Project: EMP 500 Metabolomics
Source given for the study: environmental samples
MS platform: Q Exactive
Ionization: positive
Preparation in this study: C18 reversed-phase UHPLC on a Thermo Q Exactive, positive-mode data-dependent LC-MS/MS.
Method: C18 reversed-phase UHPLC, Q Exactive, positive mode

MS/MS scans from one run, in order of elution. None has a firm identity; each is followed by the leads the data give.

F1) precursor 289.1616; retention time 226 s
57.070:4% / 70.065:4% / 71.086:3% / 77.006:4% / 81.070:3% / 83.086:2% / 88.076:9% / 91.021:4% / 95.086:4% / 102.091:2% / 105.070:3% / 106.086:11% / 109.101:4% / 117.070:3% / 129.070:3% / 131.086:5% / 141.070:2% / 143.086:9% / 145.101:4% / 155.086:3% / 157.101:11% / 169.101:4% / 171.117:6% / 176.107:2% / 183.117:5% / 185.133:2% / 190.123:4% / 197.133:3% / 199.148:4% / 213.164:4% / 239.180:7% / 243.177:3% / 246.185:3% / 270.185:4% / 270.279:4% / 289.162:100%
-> Small ions: 171.117 C13H15+, 169.101 C13H13+, 157.101 C12H13+, 155.086 C12H11+, 145.101 C11H13+, 143.086 C11H11+, 141.070 C11H9+, 131.086 C10H11+, 129.070 C10H9+, 117.070 C9H9+, 109.101 C8H13+, 106.086 C4H12NO2+, 105.070 C8H9+, 95.086 C7H11+, 88.076 C4H10NO+, 83.086 C6H11+, 81.070 C6H9+, 71.086 C5H11+, 70.065 C4H8N+, 57.070 C4H9+. Commonly read as 70.065 (proline immonium), though other structures fit.

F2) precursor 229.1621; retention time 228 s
55.055:3% C4H7+ / 57.070:1% C4H9+ / 58.996:1% C2H3S+ / 62.990:5% CH3OS+ / 67.055:4% C5H7+ / 69.070:5% C5H9+ / 71.086:1% C5H11+ / 73.011:1% C3H5S+ / 77.006:10% C2H5OS+ / 79.054:1% C6H7+ / 81.070:12% C6H9+ / 83.086:8% C6H11+ / 85.101:1% C6H13+ / 87.026:1% C4H7S+ / 91.021:2% C3H7OS+ / 93.070:1% C7H9+ / 95.086:14% C7H11+ / 97.101:11% C7H13+ / 105.037:1% C4H9OS+ / 107.086:1% C8H11+ / 109.101:12% C8H13+ / 110.104:1% / 111.117:3% C8H15+ / 115.058:1% C6H11S+ / 119.053:2% C5H11OS+ / 121.101:1% C9H13+ / 123.117:10% C9H15+ / 125.132:1% C9H17+ / 133.068:3% C6H13OS+ (loss of C7H12) / 135.117:1% C10H15+ (loss of C3H10OS) / 137.133:2% C10H17+ (loss of C3H8OS) / 147.084:1% C7H15OS+ (loss of C6H10) / 159.084:1% C8H15OS+ (loss of C5H10) / 173.100:1% C9H17OS+ (loss of C4H8) / 179.180:3% C13H23+ (loss of H2OS) / 229.162:100% C13H25OS+ (precursor)
-> Ion C13H25OS+, likely [M+H]+ of C13H24OS; structure open.

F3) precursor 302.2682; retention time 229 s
57.070:7% C4H9+ / 69.070:6% C5H9+ / 71.086:5% C5H11+ / 73.029:7% C3H5O2+ / 77.006:4% / 81.070:8% C6H9+ / 83.086:4% C6H11+ / 88.076:4% C4H10NO+ / 95.086:10% C7H11+ / 97.101:4% C7H13+ / 102.055:28% C4H8NO2+ / 107.085:5% C8H11+ / 109.101:7% C8H13+ / 116.071:74% C5H10NO2+ / 121.101:5% C9H13+ / 123.117:4% C9H15+ / 131.086:9% C10H11+ / 143.086:5% / 145.101:11% C11H13+ / 155.086:4% / 157.101:6% / 169.101:5% / 171.117:4% / 228.138:4% / 242.154:4% / 242.190:8% / 244.169:5% / 251.180:4% / 252.183:5% / 256.178:5% / 260.201:6% / 284.144:6% / 284.166:4% / 284.200:29% / 285.230:5% / 302.268:100% C17H36NO3+ (precursor)
-> Tentatively CCCCCCCCCCCCCNC(C(=O)O)C(C)O or a related isomer (C17H35NO3, [M+H]+). A better scan would help confirm this.
Ranked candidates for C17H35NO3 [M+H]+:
CCCCCCCCCCCCCNC(C(=O)O)C(C)O 61%
none of these 39%

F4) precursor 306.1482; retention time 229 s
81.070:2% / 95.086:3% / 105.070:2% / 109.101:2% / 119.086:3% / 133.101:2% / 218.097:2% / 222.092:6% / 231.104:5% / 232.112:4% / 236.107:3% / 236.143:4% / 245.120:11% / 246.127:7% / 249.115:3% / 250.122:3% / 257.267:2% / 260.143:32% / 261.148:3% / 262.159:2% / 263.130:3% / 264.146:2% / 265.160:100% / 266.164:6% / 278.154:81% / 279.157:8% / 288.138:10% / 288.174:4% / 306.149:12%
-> Precursor loses CO to 278.154, CH2O2 to 260.143.

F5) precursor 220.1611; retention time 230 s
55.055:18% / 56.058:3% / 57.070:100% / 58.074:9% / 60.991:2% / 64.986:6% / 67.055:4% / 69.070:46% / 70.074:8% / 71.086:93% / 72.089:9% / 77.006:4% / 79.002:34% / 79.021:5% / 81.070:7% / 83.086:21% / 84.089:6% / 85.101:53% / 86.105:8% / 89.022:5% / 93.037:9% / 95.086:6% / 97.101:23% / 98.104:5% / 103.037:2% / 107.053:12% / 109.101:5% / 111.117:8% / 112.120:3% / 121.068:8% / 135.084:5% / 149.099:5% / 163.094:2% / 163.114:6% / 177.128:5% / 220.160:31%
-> Unknown.

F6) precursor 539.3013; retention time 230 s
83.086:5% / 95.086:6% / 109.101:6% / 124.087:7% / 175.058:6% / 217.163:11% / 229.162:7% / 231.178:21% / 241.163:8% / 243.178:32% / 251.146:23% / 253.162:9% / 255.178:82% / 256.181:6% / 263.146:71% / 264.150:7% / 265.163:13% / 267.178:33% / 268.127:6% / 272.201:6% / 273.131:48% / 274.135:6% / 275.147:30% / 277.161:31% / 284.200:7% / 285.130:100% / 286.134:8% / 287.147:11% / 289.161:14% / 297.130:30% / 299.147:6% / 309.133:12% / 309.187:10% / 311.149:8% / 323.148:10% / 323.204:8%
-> Small ions: 124.087 C6H10N3+, 109.101 C8H13+, 95.086 C7H11+, 83.086 C6H11+.

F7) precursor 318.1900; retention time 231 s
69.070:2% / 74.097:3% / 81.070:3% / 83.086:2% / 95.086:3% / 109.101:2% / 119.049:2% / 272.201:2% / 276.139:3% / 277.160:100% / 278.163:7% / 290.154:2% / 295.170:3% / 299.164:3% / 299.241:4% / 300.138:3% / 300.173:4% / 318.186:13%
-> Ion formula C15H28NO6+; adduct and structure open. A better scan would help confirm this. Some main peaks are unassigned, so the spectrum may be mixed.

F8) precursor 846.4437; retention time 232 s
69.034:4% / 107.086:5% C8H11+ / 119.086:100% C9H11+ / 120.089:3% / 129.055:3% / 135.081:30% C9H11O+ / 147.065:3% / 281.138:5% C15H21O5+ / 415.212:14% C24H31O6+
-> Ion formula probably C48H64NO12+. This ion alone may not settle the call.

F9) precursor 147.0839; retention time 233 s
55.055:30% C4H7+ (loss of C3H8OS) / 56.058:1% / 58.995:2% C2H3S+ (loss of C5H12O) / 61.011:2% C2H5S+ (loss of C5H10O) / 62.990:12% CH3OS+ (loss of C6H12) / 65.006:1% / 67.055:2% / 69.034:1% / 69.070:8% C5H9+ (loss of C2H6OS) / 73.011:3% C3H5S+ (loss of C4H10O) / 77.006:36% C2H5OS+ (loss of C5H10) / 83.086:1% / 85.101:6% C6H13+ (loss of CH2OS) / 87.026:5% C4H7S+ (loss of C3H8O) / 91.021:7% C3H7OS+ (loss of C4H8) / 95.086:7% C7H11+ (loss of H4OS) / 97.101:41% C7H13+ (loss of H2OS) / 98.105:1% / 105.037:2% C4H9OS+ (loss of C3H6) / 105.070:2% / 119.086:3% / 123.965:3% / 124.015:1% / 147.084:100% C7H15OS+ (precursor)
-> Ion C7H15OS+, likely [M+H]+ of C7H14OS; structure open.

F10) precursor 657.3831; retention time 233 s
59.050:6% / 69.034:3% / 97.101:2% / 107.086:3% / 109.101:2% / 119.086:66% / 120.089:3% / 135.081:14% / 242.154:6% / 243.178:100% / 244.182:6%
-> Small ions: 119.086 C9H11+, 59.050 C3H7O+.

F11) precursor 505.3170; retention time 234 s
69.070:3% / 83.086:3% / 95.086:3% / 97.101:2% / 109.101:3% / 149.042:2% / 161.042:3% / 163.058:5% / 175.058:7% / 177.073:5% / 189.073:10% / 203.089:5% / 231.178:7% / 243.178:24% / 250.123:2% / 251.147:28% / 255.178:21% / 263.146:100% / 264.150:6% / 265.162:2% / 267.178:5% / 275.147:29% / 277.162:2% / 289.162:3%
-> Ranked ion formulas (unconfirmed): C30H49O2S2+ (score 0.11, explains 100%).

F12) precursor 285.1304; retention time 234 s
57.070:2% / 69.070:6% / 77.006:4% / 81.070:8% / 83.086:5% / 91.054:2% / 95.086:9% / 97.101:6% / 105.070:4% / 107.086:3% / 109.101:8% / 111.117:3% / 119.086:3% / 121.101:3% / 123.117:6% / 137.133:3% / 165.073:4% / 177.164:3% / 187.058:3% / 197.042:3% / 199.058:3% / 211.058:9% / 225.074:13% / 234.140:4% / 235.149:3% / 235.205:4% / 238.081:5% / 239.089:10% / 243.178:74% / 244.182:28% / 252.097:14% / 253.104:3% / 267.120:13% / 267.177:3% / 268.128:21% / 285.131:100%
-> Precursor loses H2O to 267.120, C2H6O to 239.089. Small ions: 123.117 C9H15+, 109.101 C8H13+, 105.070 C8H9+, 97.101 C7H13+, 95.086 C7H11+, 83.086 C6H11+, 81.070 C6H9+, 69.070 C5H9+.

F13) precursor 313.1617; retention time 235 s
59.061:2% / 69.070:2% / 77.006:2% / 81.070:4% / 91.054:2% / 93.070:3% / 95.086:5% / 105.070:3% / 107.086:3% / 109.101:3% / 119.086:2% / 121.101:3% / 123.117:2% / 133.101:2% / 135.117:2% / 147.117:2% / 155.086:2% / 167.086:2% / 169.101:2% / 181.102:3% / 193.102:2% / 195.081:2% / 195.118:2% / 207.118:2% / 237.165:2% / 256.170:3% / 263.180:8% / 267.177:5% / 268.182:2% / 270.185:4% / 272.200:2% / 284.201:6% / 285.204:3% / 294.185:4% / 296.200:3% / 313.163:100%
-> Small ions: 169.101 C13H13+, 155.086 C12H11+, 147.117 C11H15+, 135.117 C10H15+, 133.101 C10H13+, 123.117 C9H15+, 121.101 C9H13+, 119.086 C9H11+, 109.101 C8H13+, 107.086 C8H11+, 105.070 C8H9+, 95.086 C7H11+, 93.070 C7H9+, 91.054 C7H7+, 81.070 C6H9+, 69.070 C5H9+, 59.061 C2H7N2+. Commonly read as 91.054 (benzyl or tropylium), though other structures fit.

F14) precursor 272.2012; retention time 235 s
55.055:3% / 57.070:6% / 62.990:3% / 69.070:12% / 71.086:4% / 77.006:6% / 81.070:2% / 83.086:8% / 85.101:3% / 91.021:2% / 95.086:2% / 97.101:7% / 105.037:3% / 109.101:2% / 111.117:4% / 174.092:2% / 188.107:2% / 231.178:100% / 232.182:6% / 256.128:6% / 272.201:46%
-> Ion formula C18H26NO+; adduct and structure open. Some main peaks are unassigned, so the spectrum may be mixed.

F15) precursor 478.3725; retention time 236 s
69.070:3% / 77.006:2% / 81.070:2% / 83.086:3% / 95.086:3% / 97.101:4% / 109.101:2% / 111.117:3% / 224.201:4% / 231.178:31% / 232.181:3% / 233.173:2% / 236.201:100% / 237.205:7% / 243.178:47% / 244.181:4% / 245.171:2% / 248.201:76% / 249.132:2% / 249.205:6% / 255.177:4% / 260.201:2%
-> Ranked ion formulas (unconfirmed): C29H52NO2S+ (score 0.15, explains 86%).

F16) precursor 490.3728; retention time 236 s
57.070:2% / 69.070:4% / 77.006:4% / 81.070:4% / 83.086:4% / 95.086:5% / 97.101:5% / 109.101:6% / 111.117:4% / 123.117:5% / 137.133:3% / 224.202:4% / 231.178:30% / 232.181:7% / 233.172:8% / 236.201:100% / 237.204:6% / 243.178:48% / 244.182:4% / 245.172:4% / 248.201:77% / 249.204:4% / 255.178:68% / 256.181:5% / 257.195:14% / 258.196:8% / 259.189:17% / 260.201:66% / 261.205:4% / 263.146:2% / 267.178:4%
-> Small ions: 123.117 C9H15+, 109.101 C8H13+, 95.086 C7H11+.
